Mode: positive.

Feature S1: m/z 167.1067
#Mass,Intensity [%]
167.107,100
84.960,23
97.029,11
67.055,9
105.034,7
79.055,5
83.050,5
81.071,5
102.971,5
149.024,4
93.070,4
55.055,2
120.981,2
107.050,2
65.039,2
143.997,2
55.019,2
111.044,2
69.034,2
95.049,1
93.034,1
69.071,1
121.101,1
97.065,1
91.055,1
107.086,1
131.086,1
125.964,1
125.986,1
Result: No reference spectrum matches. Formula: undetermined. Fragments with one fitting formula: 121.101 C9H13+, 111.044 C6H7O2+, 107.050 C7H7O+, 97.029 C5H5O2+, 95.049 C6H7O+, 93.070 C7H9+, 93.034 C6H5O+. RT = 241 s

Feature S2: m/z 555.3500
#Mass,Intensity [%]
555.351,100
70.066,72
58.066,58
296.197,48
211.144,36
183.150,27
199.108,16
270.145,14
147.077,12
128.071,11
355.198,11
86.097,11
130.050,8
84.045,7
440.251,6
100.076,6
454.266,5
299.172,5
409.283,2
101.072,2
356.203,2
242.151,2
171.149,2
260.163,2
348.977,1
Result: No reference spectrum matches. Formula: undetermined. Fragments with one fitting formula: 147.077 C5H11N2O3+, 130.050 C5H8NO3+, 128.071 C6H10NO2+, 100.076 C5H10NO+, 86.097 C5H12N+, 84.045 C4H6NO+. Possible markers: 86.097 (leucine or isoleucine immonium). RT = 260 s

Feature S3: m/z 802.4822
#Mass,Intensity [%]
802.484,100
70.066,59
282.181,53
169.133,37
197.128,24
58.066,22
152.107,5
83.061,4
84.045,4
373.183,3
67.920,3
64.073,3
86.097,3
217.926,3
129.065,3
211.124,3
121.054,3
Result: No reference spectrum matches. Formula: undetermined. Fragments with one fitting formula: 169.133 C9H17N2O+, 152.107 C9H14NO+, 83.061 C4H7N2+. RT = 297 s

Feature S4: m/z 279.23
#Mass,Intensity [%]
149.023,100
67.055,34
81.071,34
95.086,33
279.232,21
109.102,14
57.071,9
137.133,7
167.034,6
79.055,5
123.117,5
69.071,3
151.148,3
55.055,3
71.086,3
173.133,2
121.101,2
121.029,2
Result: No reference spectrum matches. Formula: undetermined. Fragments with one fitting formula: 137.133 C10H17+, 79.055 C6H7+. RT = 330 s

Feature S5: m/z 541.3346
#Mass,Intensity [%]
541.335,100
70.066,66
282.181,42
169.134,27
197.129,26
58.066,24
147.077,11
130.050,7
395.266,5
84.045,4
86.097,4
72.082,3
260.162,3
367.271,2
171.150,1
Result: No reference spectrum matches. Formula: undetermined. Fragments with one fitting formula: 169.134 C9H17N2O+, 147.077 C5H11N2O3+, 130.050 C5H8NO3+. RT = 261 s

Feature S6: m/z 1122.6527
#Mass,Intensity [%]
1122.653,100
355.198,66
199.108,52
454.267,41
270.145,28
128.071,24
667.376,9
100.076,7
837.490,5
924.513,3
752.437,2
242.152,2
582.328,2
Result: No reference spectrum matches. Formula: undetermined. Fragments with one fitting formula: 128.071 C6H10NO2+, 100.076 C5H10NO+. RT = 266 s

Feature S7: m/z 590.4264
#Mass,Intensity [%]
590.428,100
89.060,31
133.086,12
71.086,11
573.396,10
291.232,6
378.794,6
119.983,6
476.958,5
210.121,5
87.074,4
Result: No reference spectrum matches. Formula: undetermined. Fragments with one fitting formula: 133.086 C6H13O3+, 89.060 C4H9O2+. Possible markers: 133.086 (polyethylene glycol unit), 89.060 (polyethylene glycol unit). RT = 302 s

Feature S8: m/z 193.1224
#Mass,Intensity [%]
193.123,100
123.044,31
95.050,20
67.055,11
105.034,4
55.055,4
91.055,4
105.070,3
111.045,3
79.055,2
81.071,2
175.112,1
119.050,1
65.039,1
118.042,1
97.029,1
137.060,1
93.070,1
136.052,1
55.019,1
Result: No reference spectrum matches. Formula: undetermined. Fragments with one fitting formula: 123.044 C7H7O2+, 111.045 C6H7O2+, 105.070 C8H9+, 95.050 C6H7O+, 91.055 C7H7+. RT = 247 s

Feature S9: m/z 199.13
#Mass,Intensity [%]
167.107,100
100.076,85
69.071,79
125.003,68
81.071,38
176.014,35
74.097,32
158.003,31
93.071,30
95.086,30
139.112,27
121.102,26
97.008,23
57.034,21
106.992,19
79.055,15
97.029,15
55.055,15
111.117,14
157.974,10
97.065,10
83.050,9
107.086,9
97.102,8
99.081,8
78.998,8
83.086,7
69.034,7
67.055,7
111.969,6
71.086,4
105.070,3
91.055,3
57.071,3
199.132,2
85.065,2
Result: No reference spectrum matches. Formula: undetermined. RT = 220 s

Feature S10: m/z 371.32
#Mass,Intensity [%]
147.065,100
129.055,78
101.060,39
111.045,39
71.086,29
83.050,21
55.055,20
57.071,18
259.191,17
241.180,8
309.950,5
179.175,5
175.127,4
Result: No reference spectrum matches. Formula: undetermined. Fragments with one fitting formula: 147.065 C6H11O4+, 129.055 C6H9O3+, 111.045 C6H7O2+, 101.060 C5H9O2+. RT = 405 s

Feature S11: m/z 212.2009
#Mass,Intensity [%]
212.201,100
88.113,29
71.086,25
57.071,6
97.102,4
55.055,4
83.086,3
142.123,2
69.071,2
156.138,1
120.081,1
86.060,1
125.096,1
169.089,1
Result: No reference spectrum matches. Formula: undetermined. Fragments with one fitting formula: 156.138 C9H18NO+, 142.123 C8H16NO+, 97.102 C7H13+, 88.113 C5H14N+, 83.086 C6H11+. RT = 234 s

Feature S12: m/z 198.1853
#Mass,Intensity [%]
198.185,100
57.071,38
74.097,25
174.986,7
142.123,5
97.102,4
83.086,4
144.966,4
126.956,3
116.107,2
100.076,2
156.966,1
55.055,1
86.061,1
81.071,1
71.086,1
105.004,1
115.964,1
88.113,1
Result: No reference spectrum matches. Formula: undetermined. Fragments with one fitting formula: 142.123 C8H16NO+, 97.102 C7H13+. RT = 217 s

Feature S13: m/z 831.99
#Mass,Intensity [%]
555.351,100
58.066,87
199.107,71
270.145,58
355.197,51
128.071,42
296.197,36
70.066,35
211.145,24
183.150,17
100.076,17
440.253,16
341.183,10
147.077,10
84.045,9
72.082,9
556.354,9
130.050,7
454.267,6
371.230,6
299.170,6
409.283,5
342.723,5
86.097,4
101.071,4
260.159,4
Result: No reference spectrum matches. Formula: undetermined. Fragments with one fitting formula: 147.077 C5H11N2O3+, 130.050 C5H8NO3+, 128.071 C6H10NO2+, 100.076 C5H10NO+, 84.045 C4H6NO+. RT = 262 s

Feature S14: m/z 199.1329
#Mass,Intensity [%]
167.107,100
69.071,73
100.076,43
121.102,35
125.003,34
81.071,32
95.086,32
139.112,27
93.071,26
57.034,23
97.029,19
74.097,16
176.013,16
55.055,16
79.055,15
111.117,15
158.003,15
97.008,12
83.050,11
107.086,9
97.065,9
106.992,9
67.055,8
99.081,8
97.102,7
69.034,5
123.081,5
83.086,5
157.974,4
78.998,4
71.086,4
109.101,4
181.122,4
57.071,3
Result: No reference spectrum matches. Formula: undetermined. Fragments with one fitting formula: 139.112 C9H15O+, 123.081 C8H11O+, 121.102 C9H13+, 111.117 C8H15+, 107.086 C8H11+, 99.081 C6H11O+, 97.102 C7H13+, 97.065 C6H9O+, 97.029 C5H5O2+, 95.086 C7H11+, 93.071 C7H9+. RT = 227 s

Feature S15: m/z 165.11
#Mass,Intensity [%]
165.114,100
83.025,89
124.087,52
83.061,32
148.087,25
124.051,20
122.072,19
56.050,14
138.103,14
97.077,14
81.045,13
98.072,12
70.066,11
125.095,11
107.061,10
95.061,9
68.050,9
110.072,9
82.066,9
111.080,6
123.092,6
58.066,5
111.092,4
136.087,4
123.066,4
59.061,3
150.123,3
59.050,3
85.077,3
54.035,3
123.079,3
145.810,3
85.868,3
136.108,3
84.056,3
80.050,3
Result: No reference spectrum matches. Formula: undetermined. Fragments with one fitting formula: 97.077 C5H9N2+. RT = 455 s

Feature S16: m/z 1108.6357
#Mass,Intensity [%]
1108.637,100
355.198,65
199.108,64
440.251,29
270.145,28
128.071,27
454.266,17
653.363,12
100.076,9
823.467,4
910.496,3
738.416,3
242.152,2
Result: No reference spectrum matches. Formula: undetermined. Fragments with one fitting formula: 128.071 C6H10NO2+, 100.076 C5H10NO+. RT = 260 s

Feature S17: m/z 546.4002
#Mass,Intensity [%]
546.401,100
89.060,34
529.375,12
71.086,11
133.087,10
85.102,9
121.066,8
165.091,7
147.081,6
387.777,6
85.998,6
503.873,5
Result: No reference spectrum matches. Formula: undetermined. Fragments with one fitting formula: 133.087 C6H13O3+, 121.066 C8H9O+, 89.060 C4H9O2+, 85.102 C6H13+. Possible markers: 133.087 (polyethylene glycol unit), 89.060 (polyethylene glycol unit). RT = 302 s

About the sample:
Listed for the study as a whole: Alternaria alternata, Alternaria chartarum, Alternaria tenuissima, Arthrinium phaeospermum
MS platform: Q Exactive Plus
Preparation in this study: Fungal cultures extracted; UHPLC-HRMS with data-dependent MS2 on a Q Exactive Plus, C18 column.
Method: UHPLC-HRMS ddMS2 C18 Q Exactive Plus
Project: environmental fungi dataset 01
Accession: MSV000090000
